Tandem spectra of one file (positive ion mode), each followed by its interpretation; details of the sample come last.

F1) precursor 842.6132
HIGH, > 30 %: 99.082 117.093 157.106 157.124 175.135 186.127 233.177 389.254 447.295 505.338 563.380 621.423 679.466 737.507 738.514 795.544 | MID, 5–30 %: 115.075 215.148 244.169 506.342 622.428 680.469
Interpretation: By mass alone: 117.093 C6H13O2+, 99.082 C6H11O+. No confident formula. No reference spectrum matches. RT 10.0 min.

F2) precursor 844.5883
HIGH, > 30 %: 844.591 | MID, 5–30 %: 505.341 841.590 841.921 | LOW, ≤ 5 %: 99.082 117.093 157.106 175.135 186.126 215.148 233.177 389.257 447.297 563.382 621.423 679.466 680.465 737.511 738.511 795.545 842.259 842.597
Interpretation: No confident formula. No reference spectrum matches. RT 10.0 min.

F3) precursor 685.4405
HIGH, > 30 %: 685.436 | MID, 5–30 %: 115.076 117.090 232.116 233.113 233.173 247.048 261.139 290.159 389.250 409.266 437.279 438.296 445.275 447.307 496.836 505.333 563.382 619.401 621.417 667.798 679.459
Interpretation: Best ion formula, uncertain: C42H63NaO4P+. This ion alone may not settle the call. RT 11.4 min.

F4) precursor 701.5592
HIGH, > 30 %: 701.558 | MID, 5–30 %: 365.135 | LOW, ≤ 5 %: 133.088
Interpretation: Best ion formula, uncertain: C38H78NaO9+. This ion alone may not settle the call. RT 10.6 min.

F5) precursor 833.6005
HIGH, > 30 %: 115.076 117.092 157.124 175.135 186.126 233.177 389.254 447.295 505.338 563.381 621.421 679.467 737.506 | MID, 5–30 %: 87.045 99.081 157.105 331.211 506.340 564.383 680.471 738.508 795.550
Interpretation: By mass alone: 87.045 C4H7O2+. No confident formula. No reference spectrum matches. RT 10.1 min.

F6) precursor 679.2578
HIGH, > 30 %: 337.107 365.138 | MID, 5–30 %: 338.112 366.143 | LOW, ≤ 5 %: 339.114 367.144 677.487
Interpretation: Tentative formulas, best first: C31H44NaO15+ (96% of fragment height). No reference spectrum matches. RT 10.3 min.

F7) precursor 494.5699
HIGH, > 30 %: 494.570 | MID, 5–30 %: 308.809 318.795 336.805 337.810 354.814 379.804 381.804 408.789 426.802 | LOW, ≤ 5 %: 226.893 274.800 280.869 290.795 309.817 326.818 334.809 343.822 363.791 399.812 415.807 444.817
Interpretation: Likely inorganic or metal-containing ion. A better scan would help confirm this. Confidence 0.77. RT 10.4 min.

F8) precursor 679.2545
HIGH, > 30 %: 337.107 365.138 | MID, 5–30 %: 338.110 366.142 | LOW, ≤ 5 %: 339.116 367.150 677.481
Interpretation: Tentative formulas, best first: C40H39O10+ (96% of fragment height). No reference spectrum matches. RT 10.8 min.

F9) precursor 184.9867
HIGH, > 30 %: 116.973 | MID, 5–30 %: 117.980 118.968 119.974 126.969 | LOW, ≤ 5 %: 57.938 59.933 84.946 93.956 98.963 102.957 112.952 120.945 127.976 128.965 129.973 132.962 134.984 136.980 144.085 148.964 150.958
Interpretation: Likely inorganic or metal-containing ion. Confidence 0.80. RT 11.2 min.

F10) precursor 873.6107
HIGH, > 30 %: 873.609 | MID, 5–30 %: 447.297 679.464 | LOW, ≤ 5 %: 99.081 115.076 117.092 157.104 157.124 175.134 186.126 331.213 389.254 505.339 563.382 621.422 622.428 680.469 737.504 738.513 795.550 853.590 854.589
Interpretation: No confident formula. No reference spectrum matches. RT 10.3 min.

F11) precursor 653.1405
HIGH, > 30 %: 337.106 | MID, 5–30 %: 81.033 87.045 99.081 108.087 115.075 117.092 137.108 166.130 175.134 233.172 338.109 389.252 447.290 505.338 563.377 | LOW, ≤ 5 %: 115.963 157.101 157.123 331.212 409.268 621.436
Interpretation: By mass alone: 87.045 C4H7O2+. No confident formula. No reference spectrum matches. RT 11.4 min.

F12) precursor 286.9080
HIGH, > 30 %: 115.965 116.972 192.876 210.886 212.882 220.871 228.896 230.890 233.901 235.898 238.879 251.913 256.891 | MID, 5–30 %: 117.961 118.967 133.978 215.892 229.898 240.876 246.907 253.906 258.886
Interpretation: Likely inorganic or metal-containing ion. Confidence 0.80. RT 10.7 min.

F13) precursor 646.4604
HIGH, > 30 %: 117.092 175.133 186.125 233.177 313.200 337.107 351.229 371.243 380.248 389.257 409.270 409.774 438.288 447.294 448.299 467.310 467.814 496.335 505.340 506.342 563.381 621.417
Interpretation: No confident formula. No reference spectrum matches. RT 10.9 min.

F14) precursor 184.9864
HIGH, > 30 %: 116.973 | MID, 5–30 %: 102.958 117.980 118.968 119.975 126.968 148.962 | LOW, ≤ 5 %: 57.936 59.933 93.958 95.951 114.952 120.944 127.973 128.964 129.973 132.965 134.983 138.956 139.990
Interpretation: Likely inorganic or metal-containing ion. Confidence 0.80. RT 10.7 min.

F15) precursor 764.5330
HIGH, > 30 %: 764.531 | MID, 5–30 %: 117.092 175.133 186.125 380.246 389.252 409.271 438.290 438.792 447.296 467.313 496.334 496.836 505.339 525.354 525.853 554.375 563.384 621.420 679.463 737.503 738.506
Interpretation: No confident formula. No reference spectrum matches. RT 11.1 min.

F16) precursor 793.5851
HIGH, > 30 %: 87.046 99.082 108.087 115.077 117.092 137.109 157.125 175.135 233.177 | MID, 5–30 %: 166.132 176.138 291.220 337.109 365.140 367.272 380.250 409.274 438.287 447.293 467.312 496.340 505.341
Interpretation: By mass alone: 137.109 C8H13N2+, 115.077 C6H11O2+, 99.082 C6H11O+, 87.046 C4H7O2+. No confident formula. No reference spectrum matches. RT 9.8 min.

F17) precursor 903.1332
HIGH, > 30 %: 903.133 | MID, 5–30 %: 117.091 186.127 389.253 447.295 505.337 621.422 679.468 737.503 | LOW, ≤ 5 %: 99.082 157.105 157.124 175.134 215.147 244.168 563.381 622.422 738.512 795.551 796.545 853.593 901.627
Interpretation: By mass alone: 157.124 C9H17O2+. No confident formula. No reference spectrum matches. RT 10.5 min.

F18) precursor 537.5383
HIGH, > 30 %: 282.281 [C18H36NO+] | MID, 5–30 %: 281.296 [C18H37N2+] 283.284 299.308 [C18H39N2O+] 318.796 336.803 381.801 408.790 426.799 | LOW, ≤ 5 %: 226.894 300.311 325.813 337.812 343.824 354.814 363.791 415.809 444.808 453.788 471.797 489.809 537.538 [precursor]
Interpretation: [M+H]+ of C34H68N2O2; a weak lead is N-[2-(hexadecanoylamino)ethyl]hexadecanamide, CCCCCCCCCCCCCCCC(=O)NCCNC(=O)CCCCCCCCCCCCCCC or something close to it. Likely class: Fatty Acyls. Confidence 0.66. RT 11.4 min.
Possible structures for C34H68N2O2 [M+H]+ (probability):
  66% N-[2-(hexadecanoylamino)ethyl]hexadecanamide, CCCCCCCCCCCCCCCC(=O)NCCNC(=O)CCCCCCCCCCCCCCC
  34% none of these

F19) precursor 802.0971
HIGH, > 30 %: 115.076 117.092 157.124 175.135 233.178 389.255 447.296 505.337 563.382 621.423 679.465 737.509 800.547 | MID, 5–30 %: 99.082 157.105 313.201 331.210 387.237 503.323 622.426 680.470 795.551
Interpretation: By mass alone: 157.124 C9H17O2+. No confident formula. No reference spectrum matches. RT 9.9 min.

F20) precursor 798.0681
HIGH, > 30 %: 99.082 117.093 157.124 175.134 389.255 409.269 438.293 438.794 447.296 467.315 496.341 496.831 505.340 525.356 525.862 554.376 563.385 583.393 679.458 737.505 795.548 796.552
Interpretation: By mass alone: 157.124 C9H17O2+. No confident formula. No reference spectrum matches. RT 10.0 min.

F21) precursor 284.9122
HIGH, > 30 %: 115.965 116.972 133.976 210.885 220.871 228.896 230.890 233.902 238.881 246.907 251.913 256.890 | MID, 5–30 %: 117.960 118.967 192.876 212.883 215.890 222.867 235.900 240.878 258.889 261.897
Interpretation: Likely inorganic or metal-containing ion. Confidence 0.80. RT 10.6 min.

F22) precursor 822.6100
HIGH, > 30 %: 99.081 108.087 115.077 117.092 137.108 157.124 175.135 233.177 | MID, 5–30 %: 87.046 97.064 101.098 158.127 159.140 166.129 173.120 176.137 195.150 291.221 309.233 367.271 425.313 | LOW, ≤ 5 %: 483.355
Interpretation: By mass alone: 137.108 C8H13N2+, 87.046 C4H7O2+. No confident formula. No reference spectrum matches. RT 10.1 min.

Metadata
Sample origin: Homo sapiens
Mass spectrometer: maXis
Preparation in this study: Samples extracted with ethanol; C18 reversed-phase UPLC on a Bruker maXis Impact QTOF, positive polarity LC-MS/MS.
Method: C18 RP-UPLC maXis Impact positive mode
Clinical group: healthy late preterm infant
Material: oral cavity swab
Keywords: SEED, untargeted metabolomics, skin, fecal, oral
